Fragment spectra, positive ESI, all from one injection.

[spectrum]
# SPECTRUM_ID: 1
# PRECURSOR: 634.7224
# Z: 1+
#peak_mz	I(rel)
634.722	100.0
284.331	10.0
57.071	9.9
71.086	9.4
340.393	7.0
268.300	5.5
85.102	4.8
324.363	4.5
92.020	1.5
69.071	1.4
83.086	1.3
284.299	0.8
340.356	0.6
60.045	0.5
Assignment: Ion formula probably C44H92N+. Class: Organonitrogen compounds. (p = 0.82). RT 1104 s.
Fragment ions: 57.071 = C4H9+; 69.071 = C5H9+; 71.086 = C5H11+; 83.086 = C6H11+; 85.102 = C6H13+; 324.363 = C22H46N+; 634.722 = C44H92N+ precursor

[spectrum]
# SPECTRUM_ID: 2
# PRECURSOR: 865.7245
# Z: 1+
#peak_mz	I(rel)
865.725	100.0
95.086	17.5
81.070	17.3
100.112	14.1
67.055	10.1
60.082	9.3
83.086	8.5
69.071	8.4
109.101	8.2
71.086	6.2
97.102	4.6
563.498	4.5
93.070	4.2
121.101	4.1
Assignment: C54H98NaO6+; most likely C54H98O6 as [M+Na]+. No structure assigned. Class: Glycerolipids. (p = 0.90). RT 1107 s.
Fragment ions: 67.055 = C5H7+; 69.071 = C5H9+; 71.086 = C5H11+; 81.070 = C6H9+; 83.086 = C6H11+; 93.070 = C7H9+; 95.086 = C7H11+; 97.102 = C7H13+; 109.101 = C8H13+; 121.101 = C9H13+; 865.725 = C54H98NaO6+ precursor

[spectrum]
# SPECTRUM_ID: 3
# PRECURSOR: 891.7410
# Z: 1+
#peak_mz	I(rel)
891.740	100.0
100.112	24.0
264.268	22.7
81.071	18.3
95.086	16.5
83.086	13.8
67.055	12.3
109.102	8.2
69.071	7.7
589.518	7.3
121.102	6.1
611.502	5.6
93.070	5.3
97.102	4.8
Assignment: Ion formula probably C56H100NaO6+. (p = 0.77). RT 1108 s.
Fragment ions: 67.055 = C5H7+; 69.071 = C5H9+; 81.071 = C6H9+; 83.086 = C6H11+; 93.070 = C7H9+; 95.086 = C7H11+; 97.102 = C7H13+; 109.102 = C8H13+; 121.102 = C9H13+; 589.518 = C36H70NaO4+; 611.502 = C38H68NaO4+; 891.740 = C56H100NaO6+ precursor

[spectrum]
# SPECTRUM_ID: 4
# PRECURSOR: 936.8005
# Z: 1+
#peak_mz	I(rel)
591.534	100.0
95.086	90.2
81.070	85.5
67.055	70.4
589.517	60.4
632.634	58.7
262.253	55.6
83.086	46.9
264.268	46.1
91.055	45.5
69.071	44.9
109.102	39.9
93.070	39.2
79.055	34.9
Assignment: Ion formula C60H106NO6+; adduct and structure open. Class: Glycerolipids. (p = 0.91). RT 1108 s.
Fragment ions: 67.055 = C5H7+; 69.071 = C5H9+; 79.055 = C6H7+; 81.070 = C6H9+; 83.086 = C6H11+; 91.055 = C7H7+; 93.070 = C7H9+; 95.086 = C7H11+; 109.102 = C8H13+; 262.253 = C18H32N+; 632.634 = C42H82NO2+

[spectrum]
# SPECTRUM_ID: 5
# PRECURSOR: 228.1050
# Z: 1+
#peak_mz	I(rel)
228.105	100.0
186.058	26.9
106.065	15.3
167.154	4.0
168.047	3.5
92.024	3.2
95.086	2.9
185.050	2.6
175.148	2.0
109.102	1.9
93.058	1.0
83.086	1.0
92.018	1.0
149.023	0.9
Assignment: Ion formula probably C11H18NO2S+. This spectrum alone may not be enough to confirm it. (p = 0.79). RT 1109 s.
Fragment ions: 95.086 = C7H11+ loss of C4H7NO2S; 106.065 = C7H8N+ loss of C4H10O2S; 109.102 = C8H13+ loss of C3H5NO2S; 186.058 = C8H12NO2S+ loss of C3H6; 228.105 = C11H18NO2S+ precursor

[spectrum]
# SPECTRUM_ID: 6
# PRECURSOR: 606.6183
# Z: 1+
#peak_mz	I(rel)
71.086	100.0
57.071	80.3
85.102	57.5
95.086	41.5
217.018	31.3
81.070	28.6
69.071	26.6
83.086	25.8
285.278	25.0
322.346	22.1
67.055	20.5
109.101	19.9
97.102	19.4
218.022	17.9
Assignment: Ion formula probably C40H80NO2+. (p = 0.50). RT 1110 s.
Fragment ions: 57.071 = C4H9+; 67.055 = C5H7+; 69.071 = C5H9+; 71.086 = C5H11+; 81.070 = C6H9+; 83.086 = C6H11+; 85.102 = C6H13+; 95.086 = C7H11+; 97.102 = C7H13+; 109.101 = C8H13+

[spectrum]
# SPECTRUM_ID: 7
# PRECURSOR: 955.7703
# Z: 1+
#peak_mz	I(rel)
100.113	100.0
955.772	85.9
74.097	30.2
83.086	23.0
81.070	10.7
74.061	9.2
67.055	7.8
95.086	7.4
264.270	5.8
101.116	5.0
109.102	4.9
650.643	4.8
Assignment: Ion formula C61H104NaO6+; adduct and structure open. Another ion of the same compound would help confirm this. Much of the strong signal is not assigned to this ion. RT 1111 s.

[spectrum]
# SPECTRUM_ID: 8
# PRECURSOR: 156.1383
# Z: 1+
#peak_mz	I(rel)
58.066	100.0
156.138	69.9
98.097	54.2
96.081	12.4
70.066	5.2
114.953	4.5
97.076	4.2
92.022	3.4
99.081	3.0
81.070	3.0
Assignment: Tentatively Triacetonamine, CC1(C)CC(=O)CC(C)(C)N1 (C9H17NO, [M+H]+). (p = 0.66). RT 1112 s.
Candidates for C9H17NO [M+H]+, with the chance of each: Triacetonamine, CC1(C)CC(=O)CC(C)(C)N1: 66%; something else: 34%
Fragment ions: 58.066 = C3H8N+ loss of C6H10O; 70.066 = C4H8N+ loss of C5H10O; 96.081 = C6H10N+ loss of C3H8O; 98.097 = C6H12N+ loss of C3H6O; 156.138 = C9H18NO+ precursor

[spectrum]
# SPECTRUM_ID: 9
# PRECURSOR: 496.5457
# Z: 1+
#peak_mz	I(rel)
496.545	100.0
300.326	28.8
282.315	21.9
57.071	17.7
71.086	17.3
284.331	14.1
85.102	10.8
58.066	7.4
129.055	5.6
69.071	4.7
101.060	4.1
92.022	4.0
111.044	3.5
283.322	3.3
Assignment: Ion formula C33H70NO+; adduct and structure open. RT 1112 s.

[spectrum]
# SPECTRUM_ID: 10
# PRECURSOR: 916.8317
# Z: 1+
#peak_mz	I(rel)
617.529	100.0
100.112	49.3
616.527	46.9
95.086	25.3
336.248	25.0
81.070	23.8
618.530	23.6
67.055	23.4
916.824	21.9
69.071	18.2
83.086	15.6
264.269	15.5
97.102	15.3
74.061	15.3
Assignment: Ion formula probably C58H110NO6+. This spectrum alone may not be enough to confirm it. (p = 0.62). RT 1112 s.
Fragment ions: 67.055 = C5H7+; 69.071 = C5H9+; 81.070 = C6H9+; 83.086 = C6H11+; 95.086 = C7H11+; 97.102 = C7H13+; 264.269 = C18H34N+

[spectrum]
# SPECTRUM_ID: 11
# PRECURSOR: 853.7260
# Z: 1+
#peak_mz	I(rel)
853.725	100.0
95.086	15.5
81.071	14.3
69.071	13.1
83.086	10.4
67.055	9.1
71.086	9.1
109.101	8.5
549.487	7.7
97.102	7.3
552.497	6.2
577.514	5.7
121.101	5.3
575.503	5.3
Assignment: Ion formula probably C53H98NaO6+. RT 1113 s.
Fragment ions: 67.055 = C5H7+; 69.071 = C5H9+; 71.086 = C5H11+; 81.071 = C6H9+; 83.086 = C6H11+; 95.086 = C7H11+; 97.102 = C7H13+; 109.101 = C8H13+; 121.101 = C9H13+; 549.487 = C33H66NaO4+; 575.503 = C35H68NaO4+; 853.725 = C53H98NaO6+ precursor

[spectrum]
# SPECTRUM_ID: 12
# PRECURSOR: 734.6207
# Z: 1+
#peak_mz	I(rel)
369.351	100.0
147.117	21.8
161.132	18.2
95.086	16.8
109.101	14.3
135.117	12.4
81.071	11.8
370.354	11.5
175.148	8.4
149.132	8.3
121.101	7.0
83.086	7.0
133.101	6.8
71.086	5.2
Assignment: Low-mass fragments fit 149.132 C11H17+, 135.117 C10H15+, 133.101 C10H13+, 121.101 C9H13+, 109.101 C8H13+, 95.086 C7H11+, 83.086 C6H11+, 81.071 C6H9+, 71.086 C5H11+. RT 1114 s.

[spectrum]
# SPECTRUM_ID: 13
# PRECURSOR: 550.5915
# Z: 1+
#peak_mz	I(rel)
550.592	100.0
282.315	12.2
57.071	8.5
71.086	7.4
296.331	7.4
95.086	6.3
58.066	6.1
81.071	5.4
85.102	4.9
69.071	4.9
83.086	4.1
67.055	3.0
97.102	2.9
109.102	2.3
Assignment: Ion formula C37H76NO+; adduct and structure open. (p = 0.92). RT 1116 s.
Fragment ions: 57.071 = C4H9+; 58.066 = C3H8N+; 67.055 = C5H7+; 69.071 = C5H9+; 71.086 = C5H11+; 81.071 = C6H9+; 83.086 = C6H11+; 85.102 = C6H13+; 95.086 = C7H11+; 97.102 = C7H13+; 109.102 = C8H13+; 296.331 = C20H42N+; 550.592 = C37H76NO+ precursor

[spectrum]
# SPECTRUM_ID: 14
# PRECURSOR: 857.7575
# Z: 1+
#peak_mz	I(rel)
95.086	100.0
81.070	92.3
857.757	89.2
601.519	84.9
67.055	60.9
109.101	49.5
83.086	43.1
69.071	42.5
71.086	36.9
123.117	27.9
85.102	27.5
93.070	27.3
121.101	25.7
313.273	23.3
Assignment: C55H101O6+; most likely C55H100O6 as [M+H]+. No structure assigned. (p = 0.84). RT 1117 s.
Fragment ions: 67.055 = C5H7+; 69.071 = C5H9+; 71.086 = C5H11+; 81.070 = C6H9+; 83.086 = C6H11+; 85.102 = C6H13+; 93.070 = C7H9+; 95.086 = C7H11+; 109.101 = C8H13+; 121.101 = C9H13+; 123.117 = C9H15+; 857.757 = C55H101O6+ precursor

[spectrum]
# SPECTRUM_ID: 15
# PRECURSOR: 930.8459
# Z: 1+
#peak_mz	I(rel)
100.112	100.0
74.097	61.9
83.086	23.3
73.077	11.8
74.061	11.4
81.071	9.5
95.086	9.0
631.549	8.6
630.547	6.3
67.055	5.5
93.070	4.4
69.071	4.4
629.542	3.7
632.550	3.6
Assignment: Ion formula probably C59H112NO6+. Class: Glycerolipids. A better scan would help confirm this. (p = 0.88). RT 1117 s.
Fragment ions: 67.055 = C5H7+; 69.071 = C5H9+; 81.071 = C6H9+; 83.086 = C6H11+; 93.070 = C7H9+; 95.086 = C7H11+; 630.547 = C40H72NO4+

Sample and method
Sample origin: Homo sapiens
Acquired on: Q-Exactive MS
Study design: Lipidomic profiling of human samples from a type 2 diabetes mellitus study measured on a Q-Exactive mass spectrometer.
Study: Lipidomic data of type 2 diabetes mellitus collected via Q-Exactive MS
Keywords: metabolomics
